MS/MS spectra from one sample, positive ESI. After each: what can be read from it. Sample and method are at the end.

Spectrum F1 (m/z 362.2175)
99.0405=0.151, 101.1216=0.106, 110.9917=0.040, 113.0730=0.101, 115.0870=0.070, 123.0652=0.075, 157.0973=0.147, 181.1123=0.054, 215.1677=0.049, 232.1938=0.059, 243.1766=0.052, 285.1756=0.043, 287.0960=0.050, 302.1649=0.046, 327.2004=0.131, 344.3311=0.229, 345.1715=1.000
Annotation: Ion formula C17H32NO7+; adduct and structure open. This scan alone may not settle the call. Much of the strong signal is not assigned to this ion. RT 3.8 min.

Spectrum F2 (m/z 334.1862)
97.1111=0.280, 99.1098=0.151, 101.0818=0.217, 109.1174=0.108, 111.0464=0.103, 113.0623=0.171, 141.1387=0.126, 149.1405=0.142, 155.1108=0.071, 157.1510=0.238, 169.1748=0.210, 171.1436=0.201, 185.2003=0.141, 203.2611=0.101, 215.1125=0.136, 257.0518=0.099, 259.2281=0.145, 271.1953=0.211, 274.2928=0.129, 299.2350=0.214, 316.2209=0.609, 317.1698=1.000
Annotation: Ion formula C15H28NO7+; adduct and structure open. This scan alone may not settle the call. RT 3.9 min.

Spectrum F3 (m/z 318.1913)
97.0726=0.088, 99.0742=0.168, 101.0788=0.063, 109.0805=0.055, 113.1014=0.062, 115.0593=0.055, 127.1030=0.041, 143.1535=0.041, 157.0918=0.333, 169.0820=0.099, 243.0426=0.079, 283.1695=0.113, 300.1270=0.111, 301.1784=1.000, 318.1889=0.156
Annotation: Ion formula C15H28NO6+; adduct and structure open. This scan alone may not settle the call. Much of the strong signal is not assigned to this ion. RT 3.9 min.

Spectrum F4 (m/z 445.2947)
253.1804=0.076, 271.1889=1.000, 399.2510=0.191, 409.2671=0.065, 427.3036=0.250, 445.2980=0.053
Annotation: Ion formula C27H41O5+; adduct and structure open. This scan alone may not settle the call. RT 3.9 min.

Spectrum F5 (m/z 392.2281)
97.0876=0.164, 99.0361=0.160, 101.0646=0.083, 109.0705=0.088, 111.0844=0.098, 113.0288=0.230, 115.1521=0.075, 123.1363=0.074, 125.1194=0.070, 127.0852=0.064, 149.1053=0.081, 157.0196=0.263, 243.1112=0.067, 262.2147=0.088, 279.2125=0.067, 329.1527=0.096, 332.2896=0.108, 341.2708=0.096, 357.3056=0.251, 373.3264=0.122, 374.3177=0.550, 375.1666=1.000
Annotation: Ion formula probably C18H34NO8+. This scan alone may not settle the call. Much of the strong signal is not assigned to this ion. RT 3.9 min.

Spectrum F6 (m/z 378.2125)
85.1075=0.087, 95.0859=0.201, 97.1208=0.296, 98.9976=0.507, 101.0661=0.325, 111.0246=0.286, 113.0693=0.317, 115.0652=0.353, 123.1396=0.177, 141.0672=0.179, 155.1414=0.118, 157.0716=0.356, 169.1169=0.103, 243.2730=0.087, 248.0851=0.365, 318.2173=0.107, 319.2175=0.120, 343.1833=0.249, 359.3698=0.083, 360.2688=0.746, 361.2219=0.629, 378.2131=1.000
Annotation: Ion formula probably C17H32NO8+. This scan alone may not settle the call. Much of the strong signal is not assigned to this ion. RT 4.0 min.

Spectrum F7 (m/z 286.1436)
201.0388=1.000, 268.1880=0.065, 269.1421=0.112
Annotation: Ion formula probably C17H20NO3+. RT 4.2 min.

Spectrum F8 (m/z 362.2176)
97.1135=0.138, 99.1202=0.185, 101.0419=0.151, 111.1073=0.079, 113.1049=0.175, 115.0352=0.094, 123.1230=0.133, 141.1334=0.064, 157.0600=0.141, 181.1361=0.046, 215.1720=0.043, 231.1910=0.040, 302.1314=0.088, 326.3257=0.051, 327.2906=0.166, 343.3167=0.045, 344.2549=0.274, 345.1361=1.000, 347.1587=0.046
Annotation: Ion formula C17H32NO7+; adduct and structure open. This scan alone may not settle the call. Much of the strong signal is not assigned to this ion. RT 4.2 min.

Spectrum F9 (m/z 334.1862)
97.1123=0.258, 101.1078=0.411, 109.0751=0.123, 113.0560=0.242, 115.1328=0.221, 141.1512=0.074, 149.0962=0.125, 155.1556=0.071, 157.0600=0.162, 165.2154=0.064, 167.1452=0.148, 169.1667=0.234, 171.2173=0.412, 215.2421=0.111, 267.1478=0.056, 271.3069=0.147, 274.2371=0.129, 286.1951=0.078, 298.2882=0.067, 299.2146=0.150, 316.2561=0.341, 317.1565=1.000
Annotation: Ion formula C15H28NO7+; adduct and structure open. This scan alone may not settle the call. RT 4.3 min.

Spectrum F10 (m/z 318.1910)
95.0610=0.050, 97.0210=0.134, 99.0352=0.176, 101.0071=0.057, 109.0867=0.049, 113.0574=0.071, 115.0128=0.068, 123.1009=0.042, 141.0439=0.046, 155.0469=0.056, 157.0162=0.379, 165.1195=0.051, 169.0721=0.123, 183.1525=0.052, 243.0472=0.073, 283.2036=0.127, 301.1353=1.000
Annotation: Ion formula C15H28NO6+; adduct and structure open. This scan alone may not settle the call. Much of the strong signal is not assigned to this ion. RT 4.3 min.

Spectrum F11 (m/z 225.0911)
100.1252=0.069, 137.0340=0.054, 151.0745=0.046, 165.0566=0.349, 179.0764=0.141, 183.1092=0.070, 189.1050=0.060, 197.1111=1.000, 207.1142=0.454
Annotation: Ion formula C15H13O2+; adduct and structure open. This scan alone may not settle the call. Much of the strong signal is not assigned to this ion. RT 4.4 min.

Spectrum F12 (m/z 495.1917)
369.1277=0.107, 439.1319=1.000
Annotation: Formula candidates: C25H32N2NaO5S+ (84% of fragment height). RT 4.5 min.

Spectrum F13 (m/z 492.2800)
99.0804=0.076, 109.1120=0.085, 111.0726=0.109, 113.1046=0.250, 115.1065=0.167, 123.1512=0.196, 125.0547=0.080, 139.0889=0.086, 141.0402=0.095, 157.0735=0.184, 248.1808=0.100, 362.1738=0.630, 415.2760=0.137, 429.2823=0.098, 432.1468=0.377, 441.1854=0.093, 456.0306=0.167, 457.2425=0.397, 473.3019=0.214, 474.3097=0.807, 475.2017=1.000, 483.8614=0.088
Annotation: Ion formula C23H42NO10+; adduct and structure open. This scan alone may not settle the call. RT 4.5 min.

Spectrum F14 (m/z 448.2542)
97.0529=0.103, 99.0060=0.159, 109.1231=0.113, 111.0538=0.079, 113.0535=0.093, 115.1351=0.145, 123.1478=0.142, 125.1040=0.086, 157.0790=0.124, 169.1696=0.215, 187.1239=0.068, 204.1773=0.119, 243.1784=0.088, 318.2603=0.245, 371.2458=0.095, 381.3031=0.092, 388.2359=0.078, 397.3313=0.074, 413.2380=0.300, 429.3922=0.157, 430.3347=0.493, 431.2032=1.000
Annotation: Small ions: 169.1696 C10H21N2+. RT 4.6 min.

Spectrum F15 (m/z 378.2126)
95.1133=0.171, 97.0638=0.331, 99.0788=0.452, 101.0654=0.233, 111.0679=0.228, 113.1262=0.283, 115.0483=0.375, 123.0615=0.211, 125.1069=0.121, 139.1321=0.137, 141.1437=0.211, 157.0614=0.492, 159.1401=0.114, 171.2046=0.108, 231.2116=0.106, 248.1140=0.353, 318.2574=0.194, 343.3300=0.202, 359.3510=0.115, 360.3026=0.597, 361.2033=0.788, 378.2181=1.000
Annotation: Small ions: 157.0614 C6H9N2O3+, 125.1069 C7H13N2+. RT 4.6 min.

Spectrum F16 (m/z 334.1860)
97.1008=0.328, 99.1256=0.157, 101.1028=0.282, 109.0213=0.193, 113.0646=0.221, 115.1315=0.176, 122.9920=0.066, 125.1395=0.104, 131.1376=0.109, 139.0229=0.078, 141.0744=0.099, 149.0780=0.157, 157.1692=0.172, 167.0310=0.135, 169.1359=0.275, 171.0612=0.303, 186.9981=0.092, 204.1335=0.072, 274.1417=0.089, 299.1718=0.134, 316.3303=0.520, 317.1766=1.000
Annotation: Ion formula C15H28NO7+; adduct and structure open. This scan alone may not settle the call. Much of the strong signal is not assigned to this ion. RT 4.6 min.

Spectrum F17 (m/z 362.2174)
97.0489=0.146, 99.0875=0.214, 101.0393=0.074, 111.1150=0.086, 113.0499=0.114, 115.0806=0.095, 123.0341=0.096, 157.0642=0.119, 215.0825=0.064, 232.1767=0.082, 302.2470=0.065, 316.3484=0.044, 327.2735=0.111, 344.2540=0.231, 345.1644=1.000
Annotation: Ion formula C17H32NO7+; adduct and structure open. This scan alone may not settle the call. Much of the strong signal is not assigned to this ion. RT 4.7 min.

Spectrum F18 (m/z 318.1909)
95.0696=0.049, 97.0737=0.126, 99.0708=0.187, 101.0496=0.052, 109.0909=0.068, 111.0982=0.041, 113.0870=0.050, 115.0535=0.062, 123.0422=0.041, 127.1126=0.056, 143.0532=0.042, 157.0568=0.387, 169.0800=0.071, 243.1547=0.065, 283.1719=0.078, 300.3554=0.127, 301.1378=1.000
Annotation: Ion formula C15H28NO6+; adduct and structure open. This scan alone may not settle the call. Much of the strong signal is not assigned to this ion. RT 4.7 min.

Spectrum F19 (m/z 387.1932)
175.0159=0.115, 231.0785=0.074, 275.0684=0.084, 331.1312=1.000 C18H15N6O+, 387.1944=0.114 C22H23N6O+ (precursor)
Annotation: Ion formula probably C22H23N6O+. May be an in-source fragment. Estimated probability 0.73. RT 4.7 min.

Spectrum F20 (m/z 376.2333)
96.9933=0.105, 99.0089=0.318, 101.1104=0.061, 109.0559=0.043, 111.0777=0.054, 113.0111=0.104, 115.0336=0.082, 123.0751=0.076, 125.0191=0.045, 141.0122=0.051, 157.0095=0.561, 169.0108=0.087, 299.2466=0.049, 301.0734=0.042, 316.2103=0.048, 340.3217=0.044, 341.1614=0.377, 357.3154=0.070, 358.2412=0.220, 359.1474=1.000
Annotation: Ion formula probably C18H34NO7+. This scan alone may not settle the call. Much of the strong signal is not assigned to this ion. RT 4.8 min.

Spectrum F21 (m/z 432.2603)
95.0855=0.191 C7H11+, 97.0646=0.857 C6H9O+, 99.0440=0.524 C5H7O2+, 101.0597=0.240 C5H9O2+, 109.0647=0.213 C7H9O+, 111.0440=0.219 C6H7O2+, 111.0805=0.314 C7H11O+, 113.0597=0.964 C6H9O2+, 115.0753=0.327 C6H11O2+, 123.0803=0.323 C8H11O+, 125.0954=0.163 C8H13O+, 127.0752=0.281 C7H11O2+, 131.0706=0.180 C6H11O3+, 133.0861=0.608, 153.0917=0.175 C9H13O2+, 157.0862=0.161 C8H13O3+, 169.0855=0.172 C9H13O3+, 177.1127=0.221, 368.3025=0.275, 378.2868=0.220, 396.2978=1.000, 414.3097=0.401
Annotation: Ion formula probably C22H34N5O4+. This scan alone may not settle the call. Estimated probability 0.75. RT 4.8 min.

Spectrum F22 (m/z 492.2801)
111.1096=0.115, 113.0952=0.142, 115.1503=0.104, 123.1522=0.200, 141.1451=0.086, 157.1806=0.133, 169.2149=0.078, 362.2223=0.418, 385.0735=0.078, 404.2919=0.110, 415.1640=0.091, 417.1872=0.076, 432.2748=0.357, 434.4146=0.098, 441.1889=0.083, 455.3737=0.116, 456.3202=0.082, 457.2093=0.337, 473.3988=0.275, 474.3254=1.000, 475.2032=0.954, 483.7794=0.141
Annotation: Ion formula C23H42NO10+; adduct and structure open. This scan alone may not settle the call. RT 4.9 min.

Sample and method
Species: Homo sapiens
MS platform: LTQ Velos ETD
Material: blood plasma
Method: LC-MS/MS lipidomics positive mode
Clinical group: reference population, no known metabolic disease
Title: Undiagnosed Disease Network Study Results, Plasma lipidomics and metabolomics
